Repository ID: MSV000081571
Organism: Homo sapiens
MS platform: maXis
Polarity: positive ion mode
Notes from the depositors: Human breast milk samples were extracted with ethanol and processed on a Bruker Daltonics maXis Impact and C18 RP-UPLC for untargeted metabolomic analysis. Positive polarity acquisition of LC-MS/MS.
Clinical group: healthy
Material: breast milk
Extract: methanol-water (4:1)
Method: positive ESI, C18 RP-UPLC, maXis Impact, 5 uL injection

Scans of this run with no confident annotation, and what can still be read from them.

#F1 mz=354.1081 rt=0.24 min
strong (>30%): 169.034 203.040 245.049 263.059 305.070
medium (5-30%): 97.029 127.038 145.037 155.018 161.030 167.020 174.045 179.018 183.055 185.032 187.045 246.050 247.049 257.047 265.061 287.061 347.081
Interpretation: Losses from the precursor: C6H12O6 to 174.045. Fragments with one fitting formula: 97.029 C5H5O2+.

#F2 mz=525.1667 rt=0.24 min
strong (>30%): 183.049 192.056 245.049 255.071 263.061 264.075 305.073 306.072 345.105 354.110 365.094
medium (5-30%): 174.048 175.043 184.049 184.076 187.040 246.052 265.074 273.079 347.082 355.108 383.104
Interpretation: Losses from the precursor: C6H12O6 to 345.105.

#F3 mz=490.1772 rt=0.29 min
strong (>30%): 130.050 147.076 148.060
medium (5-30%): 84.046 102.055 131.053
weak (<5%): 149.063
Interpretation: Probably not a sample metabolite as such: magnesium adduct ion, MgC17H30N4O11+. Estimated probability 0.56.

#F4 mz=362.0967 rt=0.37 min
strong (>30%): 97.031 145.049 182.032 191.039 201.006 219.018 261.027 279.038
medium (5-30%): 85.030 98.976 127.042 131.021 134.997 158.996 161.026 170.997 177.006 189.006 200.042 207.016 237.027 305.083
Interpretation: Losses from the precursor: C6H12O6 to 182.032.

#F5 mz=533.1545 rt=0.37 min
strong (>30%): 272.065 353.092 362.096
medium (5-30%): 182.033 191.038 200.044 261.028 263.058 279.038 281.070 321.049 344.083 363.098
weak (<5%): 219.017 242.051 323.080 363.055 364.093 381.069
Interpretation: Losses from the precursor: C6H12O6 to 353.092. Ranked ion formulas (unconfirmed): C20H29N4O11S+ (score 0.14, explains 100%).

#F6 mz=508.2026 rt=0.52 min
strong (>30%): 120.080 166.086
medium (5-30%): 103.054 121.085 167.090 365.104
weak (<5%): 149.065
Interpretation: Fragments with one fitting formula: 120.080 C8H10N+, 103.054 C8H7+. Often a marker: 120.080 (phenylalanine immonium); isomers are possible.

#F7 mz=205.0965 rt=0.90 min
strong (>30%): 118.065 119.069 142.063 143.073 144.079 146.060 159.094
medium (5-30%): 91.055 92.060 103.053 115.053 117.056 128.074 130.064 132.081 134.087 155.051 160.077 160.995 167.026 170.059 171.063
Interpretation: C11H13N2O2+; most likely C11H12N2O2 as [M+H]+. No structure assigned. This scan alone may not settle the call. Estimated probability 0.92.
Peaks:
  m/z 91.055 C7H7+
  m/z 103.053 C8H7+
  m/z 115.053 C9H7+ (C2H6N2O2 lost)
  m/z 117.056 C8H7N+•
  m/z 118.065 C8H8N+ (C3H5NO2 lost)
  m/z 130.064 C9H8N+ (C2H5NO2 lost)
  m/z 132.081 C9H10N+ (C2H3NO2 lost)
  m/z 143.073 C10H9N+•
  m/z 146.060 C9H8NO+ (C2H5NO lost)
  m/z 170.059 C11H8NO+ (H2O + NH3 lost)
Candidates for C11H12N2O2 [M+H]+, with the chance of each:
  Tryptophan, NC(Cc1c[nH]c2ccccc12)C(=O)O 0.30
  none of these 0.70

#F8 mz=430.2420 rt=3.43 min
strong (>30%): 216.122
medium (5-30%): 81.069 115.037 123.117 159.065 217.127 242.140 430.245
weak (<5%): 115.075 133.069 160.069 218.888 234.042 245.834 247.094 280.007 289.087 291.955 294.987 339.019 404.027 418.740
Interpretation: Best ion formula, uncertain: C21H36NO8+. This scan alone may not settle the call. Estimated probability 0.79.
Peaks:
  m/z 115.075 C6H11O2+
  m/z 123.117 C9H15+
  m/z 159.065 C7H11O4+
  m/z 216.122 C10H18NO4+
  m/z 430.245 precursor

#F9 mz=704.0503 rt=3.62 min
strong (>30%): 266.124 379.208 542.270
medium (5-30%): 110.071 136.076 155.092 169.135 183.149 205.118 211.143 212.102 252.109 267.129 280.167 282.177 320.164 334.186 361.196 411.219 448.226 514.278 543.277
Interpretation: Fragments with one fitting formula: 155.092 C6H11N4O+, 136.076 C8H10NO+, 110.071 C5H8N3+. Often a marker: 110.071 (histidine immonium); isomers are possible.

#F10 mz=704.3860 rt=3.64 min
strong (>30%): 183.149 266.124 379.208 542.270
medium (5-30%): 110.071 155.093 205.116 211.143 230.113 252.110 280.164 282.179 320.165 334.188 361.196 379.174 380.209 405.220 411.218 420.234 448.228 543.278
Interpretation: Fragments with one fitting formula: 155.093 C6H11N4O+.

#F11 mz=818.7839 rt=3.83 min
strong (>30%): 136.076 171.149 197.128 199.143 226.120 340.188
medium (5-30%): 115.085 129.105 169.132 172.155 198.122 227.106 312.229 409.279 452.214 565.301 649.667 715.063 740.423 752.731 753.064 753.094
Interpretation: Fragments with one fitting formula: 171.149 C9H19N2O+, 136.076 C8H10NO+. Often a marker: 136.076 (tyrosine immonium); isomers are possible.

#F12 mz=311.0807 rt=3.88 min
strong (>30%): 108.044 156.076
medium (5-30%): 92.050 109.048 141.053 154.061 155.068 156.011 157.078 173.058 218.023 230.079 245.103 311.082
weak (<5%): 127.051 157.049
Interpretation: [M+H]+ of C12H14N4O4S, probably Sulfadimethoxine, COc1cc(NS(=O)(=O)c2ccc(N)cc2)nc(OC)n1. Class: Benzene and substituted derivatives. Estimated probability 0.78.
Peaks:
  m/z 92.050 C6H6N+ (piece *c1ccc(N)cc1)
  m/z 108.044 C6H6NO+
  m/z 127.051 C5H7N2O2+
  m/z 154.061 C6H8N3O2+ (piece *Nc1cc(OC)nc(OC)n1)
  m/z 156.011 C6H6NO2S+ (piece *S(=O)(=O)c1ccc(N)cc1)
  m/z 156.076 C6H10N3O2+ (piece *Nc1cc(OC)nc(OC)n1)
  m/z 173.058 C9H7N3O+•
  m/z 218.023 C6H8N3O4S+ (piece *S(=O)(=O)Nc1cc(OC)nc(OC)n1)
  m/z 245.103 C12H13N4O2+ (H2O2S lost)
  m/z 311.082 precursor
Candidates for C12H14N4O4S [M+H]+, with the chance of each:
  Sulfadimethoxine, COc1cc(NS(=O)(=O)c2ccc(N)cc2)nc(OC)n1 0.78
  sulphamoprine, COc1cc(OC)nc(NS(=O)(=O)c2ccc(N)cc2)n1 0.09
  Sulfadoxine, COc1ncnc(NS(=O)(=O)c2ccc(N)cc2)c1OC 0.05
  none of these 0.08

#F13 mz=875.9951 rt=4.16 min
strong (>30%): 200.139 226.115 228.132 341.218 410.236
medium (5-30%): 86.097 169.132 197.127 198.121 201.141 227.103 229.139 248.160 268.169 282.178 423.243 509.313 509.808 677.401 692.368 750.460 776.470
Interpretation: Fragments with one fitting formula: 86.097 C5H12N+.

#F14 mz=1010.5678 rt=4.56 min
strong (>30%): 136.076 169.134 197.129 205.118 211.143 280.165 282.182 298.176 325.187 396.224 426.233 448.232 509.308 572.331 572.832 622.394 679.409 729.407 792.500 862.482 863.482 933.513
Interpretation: Fragments with one fitting formula: 169.134 C9H17N2O+, 136.076 C8H10NO+. Often a marker: 136.076 (tyrosine immonium); isomers are possible.

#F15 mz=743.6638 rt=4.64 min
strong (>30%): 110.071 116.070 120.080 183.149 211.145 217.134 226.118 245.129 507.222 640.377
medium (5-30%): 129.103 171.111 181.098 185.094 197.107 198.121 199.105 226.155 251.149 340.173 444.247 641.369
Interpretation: Fragments with one fitting formula: 120.080 C8H10N+, 110.071 C5H8N3+. Often a marker: 120.080 (phenylalanine immonium), 110.071 (histidine immonium); isomers are possible.

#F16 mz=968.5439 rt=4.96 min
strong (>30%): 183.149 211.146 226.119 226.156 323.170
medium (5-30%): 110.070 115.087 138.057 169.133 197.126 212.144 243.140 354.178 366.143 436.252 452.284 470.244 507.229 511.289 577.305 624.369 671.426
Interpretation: Fragments with one fitting formula: 115.087 C5H11N2O+, 110.070 C5H8N3+.

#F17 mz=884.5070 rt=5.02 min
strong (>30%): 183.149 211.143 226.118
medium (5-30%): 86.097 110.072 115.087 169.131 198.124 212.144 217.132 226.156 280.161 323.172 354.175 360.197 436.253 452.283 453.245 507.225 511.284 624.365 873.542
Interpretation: Fragments with one fitting formula: 115.087 C5H11N2O+, 86.097 C5H12N+.

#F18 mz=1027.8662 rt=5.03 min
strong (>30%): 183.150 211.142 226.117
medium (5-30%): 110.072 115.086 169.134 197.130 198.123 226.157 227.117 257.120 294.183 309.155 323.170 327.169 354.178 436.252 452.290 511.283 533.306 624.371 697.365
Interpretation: Fragments with one fitting formula: 169.134 C9H17N2O+, 115.086 C5H11N2O+.

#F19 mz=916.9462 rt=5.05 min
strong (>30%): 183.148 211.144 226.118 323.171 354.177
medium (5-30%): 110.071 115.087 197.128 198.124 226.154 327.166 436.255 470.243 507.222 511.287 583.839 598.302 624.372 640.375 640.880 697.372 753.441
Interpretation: Fragments with one fitting formula: 115.087 C5H11N2O+, 110.071 C5H8N3+. Often a marker: 110.071 (histidine immonium); isomers are possible.

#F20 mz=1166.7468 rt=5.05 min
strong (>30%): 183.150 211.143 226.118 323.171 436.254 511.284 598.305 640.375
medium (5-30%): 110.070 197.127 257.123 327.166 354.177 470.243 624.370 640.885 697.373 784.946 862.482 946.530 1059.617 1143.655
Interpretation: Unknown.

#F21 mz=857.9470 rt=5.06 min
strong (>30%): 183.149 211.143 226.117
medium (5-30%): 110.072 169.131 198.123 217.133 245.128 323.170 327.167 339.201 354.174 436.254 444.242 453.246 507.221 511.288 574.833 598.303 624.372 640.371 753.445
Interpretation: No annotation.

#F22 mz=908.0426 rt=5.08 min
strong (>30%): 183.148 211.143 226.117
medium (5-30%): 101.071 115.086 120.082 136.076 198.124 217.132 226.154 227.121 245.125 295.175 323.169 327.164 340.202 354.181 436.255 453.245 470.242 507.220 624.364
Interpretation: Fragments with one fitting formula: 136.076 C8H10NO+, 115.086 C5H11N2O+, 101.071 C4H9N2O+. Often a marker: 136.076 (tyrosine immonium); isomers are possible.
